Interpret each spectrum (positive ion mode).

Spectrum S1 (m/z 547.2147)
(51.9737,4) | (89.0597,49) C4H9O2+ | (124.8327,6) | (133.0865,12) C6H13O3+ | (144.1021,10) | (239.1752,12) | (375.9457,6) | (381.2103,6) | (532.3553,6) | (547.2144,100) C26H36NaO11+ precursor
Tentative composition C26H36NaO11+. This scan alone may not settle the call. Estimated probability 0.88. Retention time: 3.2 min.

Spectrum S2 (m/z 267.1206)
(71.0494,8) C4H7O+ (loss of C8H13NaO4) | (72.0811,12) | (85.0649,18) C5H9O+ (loss of C7H11NaO4) | (97.0648,13) C6H9O+ (loss of C6H11NaO4) | (107.0853,9) C8H11+ (loss of C4H9NaO5) | (111.0804,12) C7H11O+ (loss of C5H9NaO4) | (123.0803,8) C8H11O+ (loss of C4H9NaO4) | (127.1117,12) C8H15O+ (loss of C4H5NaO4) | (137.0596,12) C8H9O2+ (loss of C4H11NaO3) | (145.1017,7) C11H13+ (loss of CH7NaO5)
(151.1118,10) C10H15O+ (loss of C2H5NaO4) | (163.1115,13) C11H15O+ (loss of CH5NaO4) | (169.1225,8) C10H17O2+ (loss of C2H3NaO3) | (181.1222,65) C11H17O2+ (loss of CH3NaO3) | (249.1476,7) | (249.1846,20) | (250.1438,14) | (267.1202,100) C12H20NaO5+ precursor
Tentative composition C12H20NaO5+. This scan alone may not settle the call. Estimated probability 0.76. Retention time: 3.4 min.

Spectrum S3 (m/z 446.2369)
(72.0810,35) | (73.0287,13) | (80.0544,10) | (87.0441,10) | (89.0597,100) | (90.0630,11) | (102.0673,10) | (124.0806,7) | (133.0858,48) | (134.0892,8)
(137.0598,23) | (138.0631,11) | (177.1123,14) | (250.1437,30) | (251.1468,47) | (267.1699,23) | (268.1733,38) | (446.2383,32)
C24H33N2O6+; most likely C24H32N2O6 as [M+H]+. No structure assigned. The selected precursor is its M+1 isotope peak. Estimated probability 0.71. Retention time: 3.4 min.

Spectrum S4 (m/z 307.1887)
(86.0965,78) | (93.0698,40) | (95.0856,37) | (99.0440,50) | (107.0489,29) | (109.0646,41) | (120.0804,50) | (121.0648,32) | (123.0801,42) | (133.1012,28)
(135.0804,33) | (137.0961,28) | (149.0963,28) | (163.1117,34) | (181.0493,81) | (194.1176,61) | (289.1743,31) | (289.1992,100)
By mass alone: 163.1117 C11H15O+, 149.0963 C10H13O+, 137.0961 C9H13O+, 135.0804 C9H11O+, 133.1012 C10H13+, 123.0801 C8H11O+, 121.0648 C8H9O+, 120.0804 C8H10N+, 109.0646 C7H9O+, 107.0489 C7H7O+, 99.0440 C5H7O2+, 95.0856 C7H11+, 93.0698 C7H9+, 86.0965 C5H12N+. Often a marker: 120.0804 (phenylalanine immonium), 86.0965 (leucine or isoleucine immonium); isomers are possible. Formula: undetermined. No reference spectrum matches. Retention time: 3.7 min.

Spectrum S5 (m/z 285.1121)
(161.0597,17) C10H9O2+ (loss of C7H8O2) | (165.0695,4) C13H9+ (loss of C4H8O4) | (193.0649,7) C14H9O+ (loss of C3H8O3) | (210.0683,3) | (221.0597,18) C15H9O2+ (loss of C2H8O2) | (225.0910,25) C15H13O2+ (loss of C2H4O2) | (238.0619,4) | (253.0859,100) C16H13O3+ (loss of CH4O) | (254.0942,3) | (285.1115,30) C17H17O4+ precursor
[M+H-H2O]+ of C17H18O5; a weak lead is guaiacyl chalcone, COc1cc(C=CC(O)c2ccc(O)c(OC)c2)ccc1O or something close to it. Estimated probability 0.51. Retention time: 3.4 min.
Chance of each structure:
- guaiacyl chalcone, COc1cc(C=CC(O)c2ccc(O)c(OC)c2)ccc1O as [M+H-H2O]+ (33%)
- COc1cc(C=C=Cc2ccc(O)c(OC)c2)ccc1O as [M+H]+ (4%)
- other (63%)

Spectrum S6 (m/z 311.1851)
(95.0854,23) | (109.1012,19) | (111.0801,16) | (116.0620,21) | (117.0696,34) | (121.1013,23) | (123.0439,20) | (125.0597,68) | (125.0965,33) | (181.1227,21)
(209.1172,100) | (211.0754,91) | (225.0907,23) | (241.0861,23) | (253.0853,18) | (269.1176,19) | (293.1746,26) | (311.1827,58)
Precursor loses H2O to 293.1746. By mass alone: 125.0965 C8H13O+, 125.0597 C7H9O2+, 123.0439 C7H7O2+, 121.1013 C9H13+, 117.0696 C9H9+, 111.0801 C7H11O+, 109.1012 C8H13+, 95.0854 C7H11+. Formula: undetermined. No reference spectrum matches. Retention time: 3.4 min.

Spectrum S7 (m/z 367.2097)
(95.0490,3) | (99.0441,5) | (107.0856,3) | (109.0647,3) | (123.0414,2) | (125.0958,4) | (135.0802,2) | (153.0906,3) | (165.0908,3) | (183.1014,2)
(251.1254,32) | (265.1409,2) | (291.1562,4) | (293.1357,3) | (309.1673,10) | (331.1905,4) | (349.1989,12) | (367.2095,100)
Likely magnesium adduct ion: MgC16H36O5Cl+. Estimated probability 0.67. Retention time: 3.6 min.

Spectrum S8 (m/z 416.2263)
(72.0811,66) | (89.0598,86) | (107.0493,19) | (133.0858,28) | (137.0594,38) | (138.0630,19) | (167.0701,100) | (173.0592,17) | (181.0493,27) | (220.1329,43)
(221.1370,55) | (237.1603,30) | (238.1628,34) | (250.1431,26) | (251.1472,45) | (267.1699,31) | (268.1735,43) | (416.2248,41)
By mass alone: 133.0858 C6H13O3+, 107.0493 C7H7O+, 89.0598 C4H9O2+, 72.0811 C4H10N+. Often a marker: 133.0858 (polyethylene glycol unit), 89.0598 (polyethylene glycol unit); isomers are possible. Formula: undetermined. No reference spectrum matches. Retention time: 3.4 min.

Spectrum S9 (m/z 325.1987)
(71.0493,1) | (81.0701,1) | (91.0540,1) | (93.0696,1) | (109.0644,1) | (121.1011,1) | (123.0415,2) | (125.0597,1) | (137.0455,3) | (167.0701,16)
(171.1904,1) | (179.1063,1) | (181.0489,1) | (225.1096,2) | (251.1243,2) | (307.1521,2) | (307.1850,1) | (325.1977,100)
By mass alone: 137.0455 C5H5N4O+, 125.0597 C7H9O2+, 121.1011 C9H13+, 109.0644 C7H9O+, 93.0696 C7H9+, 91.0540 C7H7+, 81.0701 C6H9+, 71.0493 C4H7O+. Tentative formulas, best first: C14H25N6O3+ (score 0.38, explains 76%). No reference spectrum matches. Retention time: 3.1 min.

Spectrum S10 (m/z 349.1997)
(99.0438,13) C5H7O2+ | (106.0650,8) | (107.0855,7) C8H11+ | (109.0647,8) C7H9O+ | (119.0854,6) C9H11+ | (123.0803,5) C8H11O+ | (124.0868,7) | (135.0806,7) C9H11O+ | (145.1009,6) C11H13+ | (147.0808,5) C10H11O+
(149.0964,7) C10H13O+ | (163.1116,6) C11H15O+ (loss of C9H14O4) | (165.0906,11) C10H13O2+ (loss of C10H16O3) | (178.0858,12) | (204.0435,12) | (313.1799,6) C20H25O3+ (loss of 2 H2O) | (331.1897,11) C20H27O4+ (loss of H2O) | (349.1992,100) C20H29O5+ precursor
Tentative composition C20H29O5+. Estimated probability 0.72. Retention time: 3.5 min.

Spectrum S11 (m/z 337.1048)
(91.0542,5) C7H7+ | (107.0491,2) | (107.0859,2) | (109.0647,2) | (123.0808,2) | (125.0960,2) | (136.1117,2) | (151.1115,2) | (153.0912,2) | (221.0785,49) C10H14NaO4+ (loss of C8H4O)
(235.0933,2) | (263.0894,4) | (279.1203,11) | (337.1046,100) C18H18NaO5+ precursor
Tentative composition C18H18NaO5+. This scan alone may not settle the call. Estimated probability 0.70. Retention time: 3.5 min.

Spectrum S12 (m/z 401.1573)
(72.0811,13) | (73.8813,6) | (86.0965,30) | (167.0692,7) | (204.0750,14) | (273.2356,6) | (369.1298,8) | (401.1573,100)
By mass alone: 86.0965 C5H12N+, 72.0811 C4H10N+. Often a marker: 86.0965 (leucine or isoleucine immonium); isomers are possible. Formula: undetermined. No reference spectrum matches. Retention time: 3.1 min.

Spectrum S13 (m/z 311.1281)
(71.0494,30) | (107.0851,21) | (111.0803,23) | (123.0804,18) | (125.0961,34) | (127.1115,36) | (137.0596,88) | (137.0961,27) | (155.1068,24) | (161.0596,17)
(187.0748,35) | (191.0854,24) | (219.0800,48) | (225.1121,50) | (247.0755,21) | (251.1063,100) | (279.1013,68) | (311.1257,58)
Precursor loses CH4O to 279.1013, C2H4O2 to 251.1063. Tentative formulas, best first: C19H19O4+ (score 0.71, explains 93%). If C19H19O4+: peaks explained: 279.1013 C18H15O3+, 251.1063 C17H15O2+, 247.0755 C17H11O2+, 219.0800 C16H11O+, 191.0854 C15H11+, 187.0748 C12H11O2+, 161.0596 C10H9O2+, 137.0961 C9H13O+, 137.0596 C8H9O2+, 125.0961 C8H13O+, 123.0804 C8H11O+, 111.0803 C7H11O+, 107.0851 C8H11+, 71.0494 C4H7O+. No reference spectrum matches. Retention time: 3.6 min.

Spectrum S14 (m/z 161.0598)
(55.0183,4) C3H3O+ (loss of C7H6O) | (69.0700,3) | (79.0543,6) C6H7+ (loss of C4H2O2) | (91.0542,13) C7H7+ (loss of C3H2O2) | (103.0542,10) C8H7+ (loss of C2H2O2) | (105.0699,70) C8H9+ (loss of C2O2) | (115.0541,14) C9H7+ (loss of CH2O2) | (117.0698,4) C9H9+ (loss of CO2) | (118.0414,14) C8H6O+• | (119.0855,14)
(128.0620,3) | (133.0647,71) C9H9O+ (loss of CO) | (133.1010,13) | (143.0605,4) | (143.0855,5) | (144.0801,4) | (146.0362,57) C9H6O2+• | (161.0597,100) C10H9O2+ precursor
[M+H-H2O]+ of C10H10O3; a weak lead is 2-Methoxycinnamic acid, COc1ccccc1C=CC(=O)O or something close to it. Class: Cinnamic acids and derivatives. Estimated probability 0.69. Retention time: 3.2 min.
Chance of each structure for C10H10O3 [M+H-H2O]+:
- 2-Methoxycinnamic acid, COc1ccccc1C=CC(=O)O (37%)
- Coniferyl aldehyde, COc1cc(C=CC=O)ccc1O (8%)
- 2-ethenyl-6-methoxybenzoic acid, C=Cc1cccc(OC)c1C(=O)O (3%)
- 3-(methoxymethylidene)-1-benzofuran-2-ol, COC=C1c2ccccc2OC1O (3%)
- other (49%)

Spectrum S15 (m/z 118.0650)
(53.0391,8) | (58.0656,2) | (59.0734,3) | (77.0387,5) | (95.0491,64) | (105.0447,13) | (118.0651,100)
Tentative composition C8H8N+. Retention time: 3.4 min.

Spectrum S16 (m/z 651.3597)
(86.0964,39) C5H12N+ | (116.0706,40) C5H10NO2+ | (120.0808,16) C8H10N+ | (212.1280,35) C11H18NO3+ | (228.1019,18) C14H14NO2+ | (229.1545,26) C11H21N2O3+ | (233.1646,17) C14H21N2O+ | (261.1595,17) C15H21N2O2+ | (264.1230,68) C14H18NO4+ | (311.1752,85) C19H23N2O2+
(339.1702,38) C20H23N2O3+ | (341.1859,100) C20H25N2O3+ | (359.1967,77) C20H27N2O4+ | (369.1808,52) C21H25N2O4+ | (377.2076,19) C20H29N2O5+ | (387.1917,30) C21H27N2O5+ | (452.2542,23) C28H36O5+• | (482.2649,25) C29H38O6+•
Tentative composition C32H51N4O10+. Estimated probability 0.64. Retention time: 3.5 min.

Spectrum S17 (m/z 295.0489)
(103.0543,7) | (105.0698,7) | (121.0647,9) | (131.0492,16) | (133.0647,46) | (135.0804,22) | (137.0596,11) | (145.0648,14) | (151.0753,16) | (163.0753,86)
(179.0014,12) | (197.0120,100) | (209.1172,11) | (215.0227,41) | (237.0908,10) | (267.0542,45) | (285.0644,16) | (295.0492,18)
Precursor loses CO to 267.0542. By mass alone: 151.0753 C9H11O2+, 137.0596 C8H9O2+, 135.0804 C9H11O+, 121.0647 C8H9O+, 105.0698 C8H9+, 103.0543 C8H7+. Tentative formulas, best first: C11H11N4O4S+ (score 0.14, explains 79%). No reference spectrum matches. Retention time: 3.5 min.

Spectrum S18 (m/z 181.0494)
(65.0389,10) C5H5+ (loss of C4H4O4) | (67.0545,4) C5H7+ (loss of C4H2O4) | (69.0338,2) C4H5O+ (loss of C5H4O3) | (82.0414,4) | (85.0285,8) C4H5O2+ (loss of C5H4O2) | (93.0335,2) C6H5O+ (loss of C3H4O3) | (95.0492,3) C6H7O+ (loss of C3H2O3) | (97.0648,4) C6H9O+ (loss of C3O3) | (108.0205,1) | (110.0362,5) C6H6O2+•
(111.0440,4) C6H7O2+ (loss of C3H2O2) | (121.1011,3) | (125.0597,4) C7H9O2+ (loss of C2O2) | (138.0310,4) C7H6O3+• | (142.0260,4) C6H6O4+• | (153.0546,2) C8H9O3+ (loss of CO) | (171.0651,23) | (181.0494,100) C9H9O4+ precursor
Tentatively Syringic acid, COc1cc(C(=O)O)cc(OC)c1O (C9H10O5, [M+H-H2O]+). Estimated probability 0.56. Retention time: 3.4 min.
Chance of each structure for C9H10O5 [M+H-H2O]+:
- Syringic acid, COc1cc(C(=O)O)cc(OC)c1O (56%)
- 3-Hydroxy-4,5-dimethoxybenzoic acid, COc1cc(C(=O)O)cc(O)c1OC (5%)
- other (39%)

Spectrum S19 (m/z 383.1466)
(71.0492,2) C4H7O+ | (83.0487,2) C5H7O+ | (99.0438,7) C5H7O2+ | (123.0417,11) C5H8NaO2+ | (125.0958,2) C8H13O+ | (139.0753,2) C8H11O2+ | (147.0436,2) C9H7O2+ | (163.0755,2) C10H11O2+ | (165.0899,3) | (167.0685,3) C7H12NaO3+
(267.1204,17) C12H20NaO5+ (loss of C8H4O) | (304.6735,2) | (309.0868,3) | (325.1612,3) | (343.0806,2) | (353.1363,5) C19H22NaO5+ (loss of CH2O) | (365.1920,4) | (383.1464,100) C20H24NaO6+ precursor
Tentative composition C20H24NaO6+. Estimated probability 0.55. Retention time: 3.6 min.

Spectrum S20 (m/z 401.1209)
(73.0286,9) C3H5O2+ | (80.0545,7) | (87.0440,7) C4H7O2+ | (89.0598,50) C4H9O2+ | (102.0673,9) | (107.0490,6) C7H7O+ | (133.0858,29) C6H13O3+ | (167.0702,25) C9H11O3+ | (177.1117,9) C8H17O4+ | (204.0397,6) C9H9NaO4+•
(217.0873,14) | (247.0967,6) C14H15O4+ (loss of C5H7NaO4) | (291.1012,5) | (315.0854,8) C17H15O6+ (loss of C2H7NaO2) | (330.1087,8) C18H18O6+• | (351.1226,8) | (383.1544,9) | (401.1199,100) C19H22NaO8+ precursor
Tentative composition C19H22NaO8+. Estimated probability 0.61. Retention time: 3.3 min.

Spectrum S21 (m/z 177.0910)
(55.0183,5) C3H3O+ (loss of C8H10O) | (91.0542,3) C7H7+ (loss of C4H6O2) | (93.0698,2) C7H9+ (loss of C4H4O2) | (103.0542,5) C8H7+ (loss of C3H6O2) | (107.0490,2) C7H7O+ (loss of C4H6O) | (117.0335,4) C8H5O+ (loss of C3H8O) | (117.0698,5) C9H9+ (loss of C2H4O2) | (121.0647,6) C8H9O+ (loss of C3H4O) | (130.0654,2) | (131.0493,2) C9H7O+ (loss of C2H6O)
(131.0686,16) | (135.0437,2) C8H7O2+ (loss of C3H6) | (145.0283,11) | (149.0598,8) C9H9O2+ (loss of C2H4) | (149.0961,2) C10H13O+ (loss of CO) | (162.0676,5) C10H10O2+• | (163.0388,2) | (177.0909,100) C11H13O2+ precursor
Ion formula C11H13O2+; adduct and structure open. Estimated probability 1.00. Retention time: 3.2 min.
Chance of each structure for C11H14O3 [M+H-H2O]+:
- Methoxyeugenol, C=CCc1cc(OC)c(O)c(OC)c1 (38%)
- Zingerone, COc1cc(CCC(C)=O)ccc1O (4%)
- 3,4-dimethoxycinnamyl alcohol, COc1ccc(C=CCO)cc1OC (3%)
- other (55%)

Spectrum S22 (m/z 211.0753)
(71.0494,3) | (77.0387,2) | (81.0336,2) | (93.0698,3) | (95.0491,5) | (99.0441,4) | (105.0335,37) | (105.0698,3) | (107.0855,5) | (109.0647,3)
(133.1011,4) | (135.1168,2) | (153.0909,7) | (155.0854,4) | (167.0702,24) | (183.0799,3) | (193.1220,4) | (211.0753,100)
C14H11O2+; most likely C14H10O2 as [M+H]+. No structure assigned. Retention time: 3.6 min.

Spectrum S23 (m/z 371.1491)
(107.0492,8) C7H7O+ | (131.0489,10) C9H7O+ | (134.0962,4) | (167.0702,100) C9H11O3+ | (175.0753,44) C11H11O2+ (loss of C10H12O4) | (187.0754,9) C12H11O2+ (loss of C9H12O4) | (191.0700,40) C11H11O3+ (loss of C10H12O3) | (199.0750,11) C13H11O2+ (loss of C8H12O4) | (261.0910,7) C18H13O2+ (loss of C3H10O4) | (281.1176,4) C18H17O3+ (loss of C3H6O3)
(289.0855,6) C19H13O3+ (loss of C2H10O3) | (307.0968,9) C19H15O4+ (loss of C2H8O2) | (309.1118,5) C19H17O4+ (loss of C2H6O2) | (321.1115,6) C20H17O4+ (loss of CH6O2) | (325.1538,6) | (339.1232,12) C20H19O5+ (loss of CH4O) | (353.1364,6) | (371.1456,6) C21H23O6+ precursor
Tentative composition C21H23O6+. Estimated probability 0.81. Retention time: 3.6 min.
Chance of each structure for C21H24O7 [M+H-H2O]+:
- Simulanol, COc1cc(C2Oc3c(OC)cc(C=CCO)cc3C2CO)cc(OC)c1O (11%)
- other (89%)

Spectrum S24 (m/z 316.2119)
(55.0184,5) C3H3O+ | (86.0965,100) C5H12N+ | (113.0594,7) C6H9O2+ | (137.0597,4) | (146.1177,25) C7H16NO2+ (loss of C9H14O3) | (238.1223,9) | (270.2063,8) C15H28NO3+ (loss of CH2O2) | (298.1432,17) | (316.2122,34) C16H30NO5+ precursor
C16H30NO5+; most likely C16H29NO5 as [M+H]+. No structure assigned. This scan alone may not settle the call. Estimated probability 0.83. Retention time: 3.1 min.
Chance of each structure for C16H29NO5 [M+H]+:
- CC(C)CC(NC(=O)CCCCCCCCC(=O)O)C(=O)O (in silico) (8%)
- CCC(C)C(NC(=O)CCCCCCCCC(=O)O)C(=O)O (in silico) (4%)
- other (88%)

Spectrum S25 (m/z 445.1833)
(60.0562,8) | (86.0966,14) C5H12N+ | (88.0880,5) | (123.0438,12) C7H7O2+ | (151.0392,11) C8H7O3+ | (165.0548,7) C9H9O3+ | (173.8897,6) | (218.7744,5) | (247.1325,7) C15H19O3+ (loss of C8H7N4NaO) | (275.1289,6) C17H15N4+ (loss of C6H11NaO4)
(445.1826,100) C23H26N4NaO4+ precursor
Tentative composition C23H26N4NaO4+. Another ion of the same compound would help confirm this. Estimated probability 0.54. Retention time: 3.3 min.

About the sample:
Source given for the study: environmental samples
Mass spectrometer: Q Exactive
Method: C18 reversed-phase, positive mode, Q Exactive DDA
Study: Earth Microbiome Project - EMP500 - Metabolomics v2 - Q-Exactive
